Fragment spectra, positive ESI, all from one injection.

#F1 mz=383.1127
- (383.1126 100) [C21H19O7+ (precursor)]
- (287.0551 20) [C15H11O6+ loss of C6H8O]
- (286.0472 17) [C15H10O6+•]
- (258.0525 12) [C14H10O5+•]
- (257.0446 36) [C14H9O5+ loss of C7H10O2]
- (229.0491 4) [C13H9O4+ loss of C8H10O3]
- (203.0343 3) [C11H7O4+ loss of C10H12O3]
- (153.0183 3) [C7H5O4+]
- (135.0440 1)
- (70.0470 2)
Result: Best ion formula, uncertain: C21H19O7+. This spectrum alone may not be enough to confirm it. Estimated probability 0.79. Energy setting: 27.5.

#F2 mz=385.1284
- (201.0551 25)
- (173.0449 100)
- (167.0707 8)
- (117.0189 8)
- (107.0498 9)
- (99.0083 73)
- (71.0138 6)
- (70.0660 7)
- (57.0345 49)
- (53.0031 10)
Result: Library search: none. No formula scored well. By mass alone: 173.0449 C7H9O5+, 167.0707 C9H11O3+, 117.0189 C4H5O4+, 107.0498 C7H7O+, 99.0083 C4H3O3+. Energy setting: 27.5.

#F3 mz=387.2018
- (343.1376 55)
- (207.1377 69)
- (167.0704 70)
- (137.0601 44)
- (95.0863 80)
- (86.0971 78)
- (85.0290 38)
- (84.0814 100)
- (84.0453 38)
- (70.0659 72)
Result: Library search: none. No formula scored well. Mass differences fit C6H12O6 to 207.1377. By mass alone: 137.0601 C8H9O2+, 86.0971 C5H12N+, 85.0290 C4H5O2+, 84.0814 C5H10N+. Often a marker: 86.0971 (leucine or isoleucine immonium), 84.0814 (lysine or pipecolate immonium); isomers are possible. Energy setting: 27.5.

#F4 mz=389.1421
- (389.1420 100) [C15H26NaO10+ (precursor)]
- (345.1524 43) [C14H26NaO8+ loss of CO2]
- (303.1422 7) [C12H24NaO7+ loss of C3H2O3]
- (188.0342 6)
- (159.0919 3)
- (147.0445 2) [C9H7O2+]
- (139.0392 2) [C7H7O3+]
- (137.0602 2) [C8H9O2+]
- (86.0971 4)
- (83.0497 2) [C5H7O+]
Result: Best ion formula, uncertain: C15H26NaO10+. Estimated probability 0.70. Energy setting: 27.5.

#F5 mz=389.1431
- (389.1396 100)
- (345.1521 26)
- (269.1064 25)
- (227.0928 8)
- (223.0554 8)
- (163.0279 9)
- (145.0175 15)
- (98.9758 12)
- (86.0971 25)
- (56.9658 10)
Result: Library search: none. No formula scored well. By mass alone: 86.0971 C5H12N+. Often a marker: 86.0971 (leucine or isoleucine immonium); isomers are possible. Energy setting: 27.5.

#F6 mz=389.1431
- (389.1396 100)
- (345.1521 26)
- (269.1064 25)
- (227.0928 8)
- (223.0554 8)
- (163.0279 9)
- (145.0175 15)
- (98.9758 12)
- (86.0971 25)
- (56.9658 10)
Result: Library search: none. No formula scored well. By mass alone: 86.0971 C5H12N+. Often a marker: 86.0971 (leucine or isoleucine immonium); isomers are possible. Energy setting: 27.5.

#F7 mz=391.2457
- (391.2456 100) [C21H36NaO5+ (precursor)]
- (369.1952 2)
- (351.1856 3)
- (149.0234 7) [C8H5O3+]
- (105.0702 1) [C8H9+]
- (95.0496 1) [C6H7O+]
- (79.0549 2) [C6H7+]
- (71.0863 2) [C5H11+]
- (67.0549 2) [C5H7+]
- (56.9656 2)
Result: Best ion formula, uncertain: C21H36NaO5+. Estimated probability 0.61. Energy setting: 27.5.

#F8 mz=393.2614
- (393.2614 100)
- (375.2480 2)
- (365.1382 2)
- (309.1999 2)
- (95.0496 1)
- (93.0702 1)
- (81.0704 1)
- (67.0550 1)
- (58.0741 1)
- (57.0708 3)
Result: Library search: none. No formula scored well. By mass alone: 95.0496 C6H7O+, 93.0702 C7H9+, 81.0704 C6H9+. Energy setting: 27.5.

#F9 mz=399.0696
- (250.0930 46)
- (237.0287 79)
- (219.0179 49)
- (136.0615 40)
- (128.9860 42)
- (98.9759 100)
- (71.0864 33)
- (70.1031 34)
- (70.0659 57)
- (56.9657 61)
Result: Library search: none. No formula scored well. Energy setting: 27.5.

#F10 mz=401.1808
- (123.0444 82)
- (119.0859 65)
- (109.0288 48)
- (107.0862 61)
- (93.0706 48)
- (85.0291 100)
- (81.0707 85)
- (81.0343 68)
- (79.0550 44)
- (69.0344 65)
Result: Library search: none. No formula scored well. By mass alone: 123.0444 C7H7O2+, 119.0859 C9H11+, 109.0288 C6H5O2+, 107.0862 C8H11+. Energy setting: 27.5.

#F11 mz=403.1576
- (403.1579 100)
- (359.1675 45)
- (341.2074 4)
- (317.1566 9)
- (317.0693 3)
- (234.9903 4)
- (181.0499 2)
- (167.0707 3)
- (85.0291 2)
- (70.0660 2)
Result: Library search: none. No formula scored well. Mass differences fit CO2 to 359.1675, C3H2O3 to 317.1566. By mass alone: 167.0707 C9H11O3+. Energy setting: 27.5.

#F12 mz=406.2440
- (388.1016 5)
- (268.0818 9)
- (209.1535 7) [C13H21O2+ loss of C6H15NO6]
- (133.1016 11) [C10H13+]
- (124.0397 23)
- (121.0289 100) [C7H5O2+]
- (107.0864 5) [C8H11+]
- (106.0292 10)
- (85.0291 7) [C4H5O2+]
- (70.0660 7)
Result: Best ion formula, uncertain: C19H36NO8+. Estimated probability 0.81. Energy setting: 27.5.

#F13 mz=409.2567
- (409.2566 100) [C21H38NaO6+ (precursor)]
- (381.1347 1)
- (295.1516 1) [C14H24NaO5+ loss of C7H14O]
- (119.0857 1) [C9H11+]
- (109.1016 1) [C8H13+]
- (95.0496 1) [C6H7O+]
- (81.0706 1) [C6H9+]
- (79.0547 1) [C6H7+]
- (70.0199 2)
- (67.0549 2) [C5H7+]
Result: Likely formula C21H38O6 ([M+Na]+, ion C21H38NaO6+). Estimated probability 0.81. Energy setting: 27.5.

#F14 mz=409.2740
- (409.2740 53) [C27H37O3+ (precursor)]
- (221.1538 68) [C14H21O2+ loss of C13H16O]
- (165.0913 39) [C10H13O2+]
- (147.1168 39) [C11H15+]
- (145.1013 48) [C11H13+]
- (119.0859 71) [C9H11+]
- (105.0704 100) [C8H9+]
- (95.0498 49) [C6H7O+]
- (93.0705 54) [C7H9+]
- (91.0548 44) [C7H7+]
Result: Likely formula C27H36O3 ([M+H]+, ion C27H37O3+). Estimated probability 0.81. Energy setting: 27.5.
Ranked candidates for C27H36O3 [M+H]+: 23% Apo-10'-violaxanthal, CC(C=CC=O)=CC=CC=C(C)C=CC=C(C)C=CC12OC1(C)CC(O)CC2(C)C | 5% CC(C=CC=O)=CC=CC=C(C)C=CC=C(C)C1C=C2C(C)(C)CC(O)CC2(C)O1 (in silico) | 3% CC(=O)CCCC(C)(C)C(=O)C=CC(C)=CC=CC(C)=CC=CC=C(C)C=CC=O | 69% other

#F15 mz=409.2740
- (409.2744 37) [C27H37O3+ (precursor)]
- (221.1538 55) [C14H21O2+ loss of C13H16O]
- (165.0912 30) [C10H13O2+]
- (147.1170 39) [C11H15+]
- (145.1013 32) [C11H13+]
- (119.0860 66) [C9H11+]
- (105.0704 100) [C8H9+]
- (95.0498 54) [C6H7O+]
- (93.0706 37) [C7H9+]
- (91.0548 36) [C7H7+]
Result: Likely formula C27H36O3 ([M+H]+, ion C27H37O3+). Estimated probability 0.80. Energy setting: 27.5.
Ranked candidates for C27H36O3 [M+H]+: 23% Apo-10'-violaxanthal, CC(C=CC=O)=CC=CC=C(C)C=CC=C(C)C=CC12OC1(C)CC(O)CC2(C)C | 5% CC(C=CC=O)=CC=CC=C(C)C=CC=C(C)C1C=C2C(C)(C)CC(O)CC2(C)O1 (in silico) | 3% CC(=O)CCCC(C)(C)C(=O)C=CC(C)=CC=CC(C)=CC=CC=C(C)C=CC=O | 69% other

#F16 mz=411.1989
- (411.1992 100) [C19H32NaO8+ (precursor)]
- (203.0529 100) [C6H12NaO6+]
- (192.0784 2)
- (127.0391 2)
- (103.0395 2)
- (91.0550 2)
- (85.0291 3)
- (84.0814 3)
- (81.0343 2)
- (70.0661 7)
Result: Likely formula C19H32O8 ([M+Na]+, ion C19H32NaO8+). Estimated probability 0.79. Energy setting: 27.5.
Ranked candidates for C19H32O8 [M+Na]+: 11% Dihydroroseoside, CC(C=CC1(O)C(C)CC(=O)CC1(C)C)OC1OC(CO)C(O)C(O)C1O | 4% CC1=C(C=CC(C)O)C(C)(C)CC(OC2OC(CO)C(O)C(O)C2O)C1O | 85% other

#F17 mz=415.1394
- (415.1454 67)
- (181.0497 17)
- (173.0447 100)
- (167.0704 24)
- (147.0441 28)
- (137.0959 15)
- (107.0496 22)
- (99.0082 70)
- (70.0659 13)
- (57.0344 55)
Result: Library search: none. No formula scored well. By mass alone: 173.0447 C7H9O5+, 107.0496 C7H7O+, 99.0082 C4H3O3+. Energy setting: 27.5.

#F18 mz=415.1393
- (415.1431 22) [C22H23O8+ (precursor)]
- (397.1289 23) [C22H21O7+ loss of H2O]
- (235.0755 8) [C16H11O2+ loss of C6H12O6]
- (173.0448 100) [C7H9O5+]
- (117.0188 8) [C4H5O4+]
- (107.0496 12) [C7H7O+]
- (99.0083 69) [C4H3O3+]
- (91.0550 7) [C7H7+]
- (57.0345 47) [C3H5O+]
- (53.0032 8) [C3HO+]
Result: Best ion formula, uncertain: C22H23O8+. Estimated probability 0.76. Energy setting: 27.5.

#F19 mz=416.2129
- (163.0603 25) [C6H11O5+]
- (145.0497 57) [C6H9O4+]
- (127.0393 26) [C6H7O3+]
- (109.0289 10) [C6H5O2+]
- (97.0290 25) [C5H5O2+]
- (91.0394 5) [C3H7O3+]
- (85.0291 100) [C4H5O2+]
- (81.0342 7) [C5H5O+]
- (69.0343 17) [C4H5O+]
- (61.0294 9) [C2H5O2+]
Result: [M+NH4]+ of C16H30O11; a weak lead is CCCCOC1OC(CO)C(OC2OC(CO)C(O)C(O)C2O)C(O)C1O or something close to it. Estimated probability 0.52. Energy setting: 27.5.
Ranked candidates for C16H30O11 [M+NH4]+: 34% CCCCOC1OC(CO)C(OC2OC(CO)C(O)C(O)C2O)C(O)C1O | 66% other

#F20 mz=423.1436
- (423.1443 23) [C24H23O7+ (precursor)]
- (379.1171 5)
- (353.0657 25) [C19H13O7+ loss of C5H10]
- (325.0710 16) [C18H13O6+ loss of C6H10O]
- (323.0552 13) [C18H11O6+ loss of C6H12O]
- (311.0552 100) [C17H11O6+ loss of C7H12O]
- (310.0475 6)
- (153.0185 14) [C7H5O4+]
- (69.0707 8) [C5H9+]
- (67.0551 7) [C5H7+]
Result: Best ion formula, uncertain: C24H23O7+. Estimated probability 0.65. Energy setting: 27.5.

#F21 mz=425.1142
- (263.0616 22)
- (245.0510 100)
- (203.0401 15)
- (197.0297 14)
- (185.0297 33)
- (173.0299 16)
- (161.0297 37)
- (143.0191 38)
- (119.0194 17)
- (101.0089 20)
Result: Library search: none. No formula scored well. Mass differences fit C6H10O5 to 263.0616, C6H12O6 to 245.0510, C12H20O10 to 101.0089. Energy setting: 27.5.

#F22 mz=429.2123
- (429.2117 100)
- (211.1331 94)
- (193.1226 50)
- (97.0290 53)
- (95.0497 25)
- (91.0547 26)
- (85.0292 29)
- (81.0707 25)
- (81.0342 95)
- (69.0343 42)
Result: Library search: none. No formula scored well. By mass alone: 97.0290 C5H5O2+, 95.0497 C6H7O+, 91.0547 C7H7+. Often a marker: 91.0547 (benzyl or tropylium); isomers are possible. Energy setting: 27.5.

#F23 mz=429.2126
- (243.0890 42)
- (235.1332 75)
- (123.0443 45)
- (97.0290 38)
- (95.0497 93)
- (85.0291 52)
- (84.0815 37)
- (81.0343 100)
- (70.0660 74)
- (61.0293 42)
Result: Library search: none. No formula scored well. By mass alone: 123.0443 C7H7O2+, 97.0290 C5H5O2+, 95.0497 C6H7O+. Energy setting: 27.5.

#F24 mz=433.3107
- (157.1014 31) [C12H13+]
- (151.1121 31) [C10H15O+]
- (145.1014 32) [C11H13+]
- (119.0860 72) [C9H11+]
- (105.0705 48) [C8H9+]
- (93.0706 35) [C7H9+]
- (91.0549 46) [C7H7+]
- (85.0655 100) [C5H9O+]
- (59.0501 66) [C3H7O+]
- (55.0552 36) [C4H7+]
Result: Best ion formula, uncertain: C30H41O2+. Class: Prenol lipids. Estimated probability 0.81. Energy setting: 27.5.
Ranked candidates for C30H42O3 [M+H-H2O]+: 6% CC(C=CC=C(C)C=CC1=C(C)CC(O)CC1(C)C)=CC=CC=C(C)C=CC(=O)C(C)(C)O | 5% CC(C=CC=C(C)C=CC12OC1(C)CC(O)CC2(C)C)=CC=CC=C(C)C=CC=C(C)CO (in silico) | 89% other

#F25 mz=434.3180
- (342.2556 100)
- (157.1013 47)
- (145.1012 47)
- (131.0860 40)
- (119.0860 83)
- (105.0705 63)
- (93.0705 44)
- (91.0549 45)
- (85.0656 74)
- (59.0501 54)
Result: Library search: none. No formula scored well. By mass alone: 157.1013 C12H13+, 145.1012 C11H13+, 131.0860 C10H11+, 119.0860 C9H11+, 105.0705 C8H9+, 93.0705 C7H9+. Energy setting: 27.5.

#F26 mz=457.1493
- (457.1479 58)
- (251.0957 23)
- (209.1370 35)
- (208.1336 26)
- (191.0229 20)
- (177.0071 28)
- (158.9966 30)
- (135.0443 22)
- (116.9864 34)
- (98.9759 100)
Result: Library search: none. No formula scored well. Energy setting: 27.5.

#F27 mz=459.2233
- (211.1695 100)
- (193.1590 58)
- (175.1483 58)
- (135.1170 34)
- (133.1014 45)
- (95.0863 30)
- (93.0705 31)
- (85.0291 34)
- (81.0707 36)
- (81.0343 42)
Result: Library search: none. Formula candidates: C22H35O10+ 0.61. If right, neutral C22H34O10, [M+H]+. Under C22H35O10+: fragment formulas: 211.1695 C13H23O2+, 193.1590 C13H21O+, 175.1483 C13H19+, 135.1170 C10H15+, 133.1014 C10H13+, 95.0863 C7H11+, 93.0705 C7H9+, 85.0291 C4H5O2+, 81.0707 C6H9+, 81.0343 C5H5O+. Mass differences fit C12H20O10 to 135.1170. Energy setting: 27.5.

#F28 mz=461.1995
- (461.1996 100) [C19H34NaO11+ (precursor)]
- (418.2139 2)
- (417.2097 62) [C18H34NaO9+ loss of CO2]
- (375.1994 27) [C16H32NaO8+ loss of C3H2O3]
- (357.1884 3) [C16H30NaO7+ loss of C3H4O4]
- (259.0969 1)
- (241.1412 7) [C11H22NaO4+]
- (213.1464 10) [C10H22NaO3+]
- (97.0652 1)
- (81.0341 1)
Result: Best ion formula, uncertain: C19H34NaO11+. Estimated probability 0.67. Energy setting: 27.5.

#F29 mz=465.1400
- (369.0972 26) [C20H17O7+ loss of C2H8O4]
- (315.0869 37) [C17H15O6+ loss of C5H10O5]
- (261.0397 29) [C13H9O6+]
- (219.0293 53) [C11H7O5+]
- (195.0292 100) [C9H7O5+]
- (191.0342 26) [C10H7O4+]
- (177.0549 25) [C10H9O3+]
- (165.0186 70) [C8H5O4+]
- (153.0186 24) [C7H5O4+]
- (85.0292 30) [C4H5O2+]
Result: [M+H]+ of C22H24O11; a weak lead is COc1cc2c(c(O)c1C1OC(CO)C(O)C(O)C1O)C(=O)CC(c1ccc(O)c(O)c1)O2 or something close to it. Class: Flavonoids. Estimated probability 0.52. Energy setting: 27.5.

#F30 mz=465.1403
- (369.0972 22) [C20H17O7+ loss of C2H8O4]
- (315.0867 31) [C17H15O6+ loss of C5H10O5]
- (261.0398 27) [C13H9O6+]
- (219.0293 47) [C11H7O5+]
- (195.0292 100) [C9H7O5+]
- (191.0342 25) [C10H7O4+]
- (183.0292 27) [C8H7O5+]
- (177.0549 22) [C10H9O3+]
- (165.0186 61) [C8H5O4+]
- (85.0292 25) [C4H5O2+]
Result: [M+H]+ of C22H24O11; a weak lead is COc1cc2c(c(O)c1C1OC(CO)C(O)C(O)C1O)C(=O)CC(c1ccc(O)c(O)c1)O2 or something close to it. Class: Flavonoids. Estimated probability 0.52. Energy setting: 27.5.

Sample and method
Species named by the depositors: Juncus setchuensis
MS platform: Q Exactive
Data set: Reference metabolome of Juncus setchuensis, several tissues, redundant spectra removed
